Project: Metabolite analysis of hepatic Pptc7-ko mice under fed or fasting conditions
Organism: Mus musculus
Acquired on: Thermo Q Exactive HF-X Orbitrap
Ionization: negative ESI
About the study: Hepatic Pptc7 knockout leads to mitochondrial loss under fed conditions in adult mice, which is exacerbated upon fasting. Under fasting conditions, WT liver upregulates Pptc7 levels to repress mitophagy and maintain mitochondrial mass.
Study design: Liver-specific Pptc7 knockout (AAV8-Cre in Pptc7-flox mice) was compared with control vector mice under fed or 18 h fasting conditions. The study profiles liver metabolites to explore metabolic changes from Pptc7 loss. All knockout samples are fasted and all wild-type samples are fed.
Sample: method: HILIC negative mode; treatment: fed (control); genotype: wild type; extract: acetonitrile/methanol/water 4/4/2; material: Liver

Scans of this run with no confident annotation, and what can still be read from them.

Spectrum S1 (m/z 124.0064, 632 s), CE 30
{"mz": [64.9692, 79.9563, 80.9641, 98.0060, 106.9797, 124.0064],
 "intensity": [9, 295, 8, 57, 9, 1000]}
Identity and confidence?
Best ion formula, uncertain: C2H6NO3S-. Possibly formed in the source. Confidence 0.89.

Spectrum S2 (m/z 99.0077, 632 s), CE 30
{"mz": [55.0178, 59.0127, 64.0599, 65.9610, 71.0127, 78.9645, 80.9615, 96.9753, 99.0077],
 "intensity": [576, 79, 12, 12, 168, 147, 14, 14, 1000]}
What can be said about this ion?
C4H3O3-; most likely C4H4O3 as [M-H]-. No structure assigned. Confidence 0.80.
Ranked candidates for C4H4O3 [M-H]-: Succinic anhydride, O=C1CCC(=O)O1 16% | something else 84%
Peak assignments: 55.0178: C3H3O- loss of CO2 | 71.0127: C3H3O2- loss of CO | 99.0077: precursor

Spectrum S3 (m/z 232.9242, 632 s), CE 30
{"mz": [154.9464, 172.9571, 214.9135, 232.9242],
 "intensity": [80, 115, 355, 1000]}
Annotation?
Likely inorganic or metal-containing ion. Confidence 0.80.

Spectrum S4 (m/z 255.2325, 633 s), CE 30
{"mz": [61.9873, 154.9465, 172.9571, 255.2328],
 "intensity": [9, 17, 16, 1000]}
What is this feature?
Ion formula C16H31O2-; adduct and structure open. Possibly formed in the source.

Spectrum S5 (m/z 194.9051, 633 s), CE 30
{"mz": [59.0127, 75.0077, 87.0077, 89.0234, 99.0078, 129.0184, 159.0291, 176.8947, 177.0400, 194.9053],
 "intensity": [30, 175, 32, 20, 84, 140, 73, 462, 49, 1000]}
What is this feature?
Likely inorganic or metal-containing ion. This scan alone may not settle the call. Confidence 0.78. The spectrum may be mixed.

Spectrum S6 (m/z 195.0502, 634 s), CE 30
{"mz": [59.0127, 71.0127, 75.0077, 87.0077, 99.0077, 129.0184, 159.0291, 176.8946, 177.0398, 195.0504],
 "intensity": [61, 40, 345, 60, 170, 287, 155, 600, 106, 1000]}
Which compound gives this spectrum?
[M-H]- of C6H12O7; probably Gluconic acid, O=C(O)C(O)C(O)C(O)C(O)CO or a near isomer. Class: Organooxygen compounds. Confidence 0.87.
Ranked candidates for C6H12O7 [M-H]-: Gluconic acid, O=C(O)C(O)C(O)C(O)C(O)CO 87% | something else 13%
Peak assignments: 59.0127: C2H3O2- loss of C4H8O5 | 71.0127: C3H3O2- loss of C3H8O5 | 75.0077: C2H3O3- loss of C4H8O4 | 87.0077: C3H3O3- loss of C3H8O4 | 99.0077: C4H3O3- loss of C2H8O4 | 129.0184: C5H5O4- loss of CH6O3 | 159.0291: C6H7O5- loss of 2 H2O | 177.0398: C6H9O6- loss of H2O | 195.0504: precursor

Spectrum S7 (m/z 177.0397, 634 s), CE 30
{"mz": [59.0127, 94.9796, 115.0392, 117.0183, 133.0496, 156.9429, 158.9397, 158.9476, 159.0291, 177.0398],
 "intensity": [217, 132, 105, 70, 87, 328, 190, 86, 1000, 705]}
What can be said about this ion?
Best ion formula, uncertain: C6H9O6-. Another ion of the same compound would help confirm this. Confidence 0.88.
Peak assignments: 59.0127: C2H3O2- loss of C4H6O4 | 115.0392: C5H7O3- loss of CH2O3 | 117.0183: C4H5O4- loss of C2H4O2 | 133.0496: C5H9O4- loss of CO2 | 159.0291: C6H7O5- loss of H2O | 177.0398: precursor

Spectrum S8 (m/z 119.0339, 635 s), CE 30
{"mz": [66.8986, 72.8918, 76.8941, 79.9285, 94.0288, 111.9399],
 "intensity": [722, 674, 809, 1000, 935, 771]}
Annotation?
Best ion formula, uncertain: C4H7O4-. This scan alone may not settle the call. Some main peaks are unassigned, so the spectrum may be mixed.

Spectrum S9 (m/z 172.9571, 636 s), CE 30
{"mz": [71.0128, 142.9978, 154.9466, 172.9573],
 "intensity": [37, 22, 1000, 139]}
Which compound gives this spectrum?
Likely inorganic or metal-containing ion. Confidence 0.80.

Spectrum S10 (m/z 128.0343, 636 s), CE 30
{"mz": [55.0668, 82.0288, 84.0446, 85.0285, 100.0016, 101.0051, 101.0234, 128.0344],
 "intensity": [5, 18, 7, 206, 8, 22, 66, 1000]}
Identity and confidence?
Best ion formula, uncertain: C5H6NO3-. This spectrum alone may not be enough to confirm it. Confidence 0.70.
Peak assignments: 82.0288: C4H4NO- loss of CH2O2 | 85.0285: C4H5O2- loss of HNCO | 101.0234: C4H5O3- loss of HCN | 128.0344: precursor

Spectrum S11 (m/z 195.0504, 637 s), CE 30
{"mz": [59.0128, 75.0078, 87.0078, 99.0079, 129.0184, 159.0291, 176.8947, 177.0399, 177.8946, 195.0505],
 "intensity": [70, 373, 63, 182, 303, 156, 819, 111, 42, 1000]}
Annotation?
[M-H]- of C6H12O7; probably Gluconic acid, O=C(O)C(O)C(O)C(O)C(O)CO or a near isomer. Class: Organooxygen compounds. Confidence 0.86.
Ranked candidates for C6H12O7 [M-H]-: Gluconic acid, O=C(O)C(O)C(O)C(O)C(O)CO 86% | something else 14%
Peak assignments: 59.0128: C2H3O2- loss of C4H8O5 | 75.0078: C2H3O3- loss of C4H8O4 | 87.0078: C3H3O3- loss of C3H8O4 | 99.0079: C4H3O3- loss of C2H8O4 | 129.0184: C5H5O4- loss of CH6O3 | 159.0291: C6H7O5- loss of 2 H2O | 177.0399: C6H9O6- loss of H2O | 195.0505: precursor

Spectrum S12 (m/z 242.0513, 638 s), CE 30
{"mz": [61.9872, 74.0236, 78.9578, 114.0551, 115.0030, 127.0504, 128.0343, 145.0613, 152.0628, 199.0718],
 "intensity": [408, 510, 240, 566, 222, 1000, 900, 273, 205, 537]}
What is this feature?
Neutral losses: C6H12O6 to 61.9872.

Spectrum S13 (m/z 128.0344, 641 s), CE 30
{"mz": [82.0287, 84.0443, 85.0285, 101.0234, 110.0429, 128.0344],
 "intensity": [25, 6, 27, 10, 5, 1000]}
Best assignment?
Best ion formula, uncertain: C5H6NO3-. This scan alone may not settle the call. Confidence 0.87.
Peak assignments: 82.0287: C4H4NO- loss of CH2O2 | 84.0443: C4H6NO- loss of CO2 | 85.0285: C4H5O2- loss of HNCO | 101.0234: C4H5O3- loss of HCN | 128.0344: precursor

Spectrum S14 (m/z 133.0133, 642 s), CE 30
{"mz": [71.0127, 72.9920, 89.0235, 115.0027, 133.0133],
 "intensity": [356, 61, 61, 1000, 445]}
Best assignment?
[M-H]- of C4H6O5; best candidate, uncertain: Malic acid, O=C(O)CC(O)C(=O)O. Class: Hydroxy acids and derivatives. Confidence 0.55.
Ranked candidates for C4H6O5 [M-H]-: Malic acid, O=C(O)CC(O)C(=O)O 55% | 2,3-dihydroxy-4-oxobutanoic acid, O=CC(O)C(O)C(=O)O 3% | something else 42%
Peak assignments: 71.0127: C3H3O2- loss of CH2O3 | 72.9920: C2HO3- loss of C2H4O2 | 89.0235: C3H5O3- loss of CO2 | 115.0027: C4H3O4- loss of H2O | 133.0133: precursor

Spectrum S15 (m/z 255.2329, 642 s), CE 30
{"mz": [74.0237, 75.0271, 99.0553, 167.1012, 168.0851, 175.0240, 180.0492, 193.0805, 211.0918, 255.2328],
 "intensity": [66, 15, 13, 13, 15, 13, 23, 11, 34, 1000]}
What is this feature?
Best ion formula, uncertain: C16H31O2-.

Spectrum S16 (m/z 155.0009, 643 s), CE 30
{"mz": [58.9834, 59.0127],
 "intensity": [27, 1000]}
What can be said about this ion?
Tentative formulas, best first: C3H7O5S- (score 0.76, explains 67%). If right, neutral C3H8O5S, [M-H]-.

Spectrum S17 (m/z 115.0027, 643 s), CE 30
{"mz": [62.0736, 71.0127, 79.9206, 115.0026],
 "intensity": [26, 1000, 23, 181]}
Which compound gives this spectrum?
C4H3O4-; most likely C4H6O5 as [M-H-H2O]-. No structure assigned. Another ion of the same compound would help confirm this. Confidence 0.86.
Peak assignments: 71.0127: C3H3O2- loss of CO2 | 115.0026: precursor

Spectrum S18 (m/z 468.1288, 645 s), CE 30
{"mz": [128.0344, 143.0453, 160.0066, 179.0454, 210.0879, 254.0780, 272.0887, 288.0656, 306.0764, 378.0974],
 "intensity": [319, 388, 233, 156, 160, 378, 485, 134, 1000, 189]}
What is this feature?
C16H26N3O11S-; most likely C16H27N3O11S as [M-H]-. No structure assigned. Confidence 0.86.
Peak assignments: 128.0344: C5H6NO3- | 143.0453: C5H7N2O3- | 160.0066: C5H6NO3S- | 179.0454: C8H7N2O3- | 378.0974: C15H22O9S-•

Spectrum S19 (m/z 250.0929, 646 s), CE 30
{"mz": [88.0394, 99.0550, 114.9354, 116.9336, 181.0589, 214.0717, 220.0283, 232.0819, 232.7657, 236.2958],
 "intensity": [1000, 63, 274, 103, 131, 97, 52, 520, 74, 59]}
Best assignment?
Neutral losses: H2O to 232.0819, C6H10O5 to 88.0394.

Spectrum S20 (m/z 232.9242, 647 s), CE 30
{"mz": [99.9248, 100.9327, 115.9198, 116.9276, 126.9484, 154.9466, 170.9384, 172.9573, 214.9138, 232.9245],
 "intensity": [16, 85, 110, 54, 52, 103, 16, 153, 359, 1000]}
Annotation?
Likely inorganic or metal-containing ion. Confidence 0.80.

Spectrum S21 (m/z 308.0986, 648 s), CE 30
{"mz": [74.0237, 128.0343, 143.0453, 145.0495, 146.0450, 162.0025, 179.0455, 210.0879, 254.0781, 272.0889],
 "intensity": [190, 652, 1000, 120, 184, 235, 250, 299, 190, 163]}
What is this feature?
Neutral losses: C6H12O6 to 128.0343. The spectrum may be mixed.

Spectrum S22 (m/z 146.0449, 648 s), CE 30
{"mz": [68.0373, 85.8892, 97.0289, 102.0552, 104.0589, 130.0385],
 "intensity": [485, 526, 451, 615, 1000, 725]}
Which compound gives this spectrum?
Ion formula C5H8NO4-; adduct and structure open. Some main peaks are unassigned, so the spectrum may be mixed.

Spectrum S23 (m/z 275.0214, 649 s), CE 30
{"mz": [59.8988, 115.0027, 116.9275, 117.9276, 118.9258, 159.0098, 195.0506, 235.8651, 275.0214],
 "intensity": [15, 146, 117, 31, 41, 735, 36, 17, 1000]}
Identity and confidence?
Tentative formulas, best first: C10H11O7S- (score 0.14, explains 50%).

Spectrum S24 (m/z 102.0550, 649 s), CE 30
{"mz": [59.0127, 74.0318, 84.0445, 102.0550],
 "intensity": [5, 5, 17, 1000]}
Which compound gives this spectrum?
C4H8NO2-; most likely C4H9NO2 as [M-H]-. No structure assigned. Confidence 0.80.
Peak assignments: 59.0127: C2H3O2- loss of C2H5N | 84.0445: C4H6NO- loss of H2O | 102.0550: precursor

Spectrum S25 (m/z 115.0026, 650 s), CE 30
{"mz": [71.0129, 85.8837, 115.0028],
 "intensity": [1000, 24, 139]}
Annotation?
C4H3O4-; most likely C4H4O4 as [M-H]-. No structure assigned. Confidence 0.90.
Ranked candidates for C4H4O4 [M-H]-: Fumaric acid, O=C(O)C=CC(=O)O 14% | something else 86%
Peak assignments: 71.0129: C3H3O2- loss of CO2 | 115.0028: precursor

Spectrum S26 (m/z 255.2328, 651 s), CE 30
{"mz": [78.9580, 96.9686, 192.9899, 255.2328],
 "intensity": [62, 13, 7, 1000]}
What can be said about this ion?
Best ion formula, uncertain: C16H31O2-.

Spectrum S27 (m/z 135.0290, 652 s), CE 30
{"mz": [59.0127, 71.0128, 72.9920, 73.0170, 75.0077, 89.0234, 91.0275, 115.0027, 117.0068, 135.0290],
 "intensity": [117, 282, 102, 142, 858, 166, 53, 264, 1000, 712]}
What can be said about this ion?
Ion formula C4H7O5-; adduct and structure open. Confidence 1.00. The spectrum may be mixed.
Peak assignments: 59.0127: C2H3O2- loss of C2H4O3 | 71.0128: C3H3O2- loss of CH2O2 + H2O | 72.9920: C2HO3- loss of C2H6O2 | 75.0077: C2H3O3- loss of C2H4O2 | 89.0234: C3H5O3- loss of CH2O2 | 135.0290: precursor

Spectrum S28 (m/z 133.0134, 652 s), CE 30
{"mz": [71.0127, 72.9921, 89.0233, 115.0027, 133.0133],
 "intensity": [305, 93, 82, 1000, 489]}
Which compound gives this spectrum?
[M-H]- of C4H6O5; best candidate, uncertain: Malic acid, O=C(O)CC(O)C(=O)O. Class: Hydroxy acids and derivatives. Confidence 0.55.
Ranked candidates for C4H6O5 [M-H]-: Malic acid, O=C(O)CC(O)C(=O)O 55% | 2,3-dihydroxy-4-oxobutanoic acid, O=CC(O)C(O)C(=O)O 3% | something else 42%
Peak assignments: 71.0127: C3H3O2- loss of CH2O3 | 72.9921: C2HO3- loss of C2H4O2 | 89.0233: C3H5O3- loss of CO2 | 115.0027: C4H3O4- loss of H2O | 133.0133: precursor

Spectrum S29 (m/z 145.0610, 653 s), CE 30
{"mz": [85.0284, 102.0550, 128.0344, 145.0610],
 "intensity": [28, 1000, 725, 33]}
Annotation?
Likely Glutamine, NC(=O)CCC(N)C(=O)O (C5H10N2O3, [M-H]-). Class: Carboxylic acids and derivatives. Confidence 0.83.
Ranked candidates for C5H10N2O3 [M-H]-: Glutamine, NC(=O)CCC(N)C(=O)O 83% | something else 17%
Peak assignments: 102.0550: C4H8NO2- loss of HNCO | 128.0344: C5H6NO3- loss of NH3 | 145.0610: precursor

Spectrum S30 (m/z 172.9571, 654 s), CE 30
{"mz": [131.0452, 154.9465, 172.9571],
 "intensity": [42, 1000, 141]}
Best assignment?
Likely inorganic or metal-containing ion. Confidence 0.80.
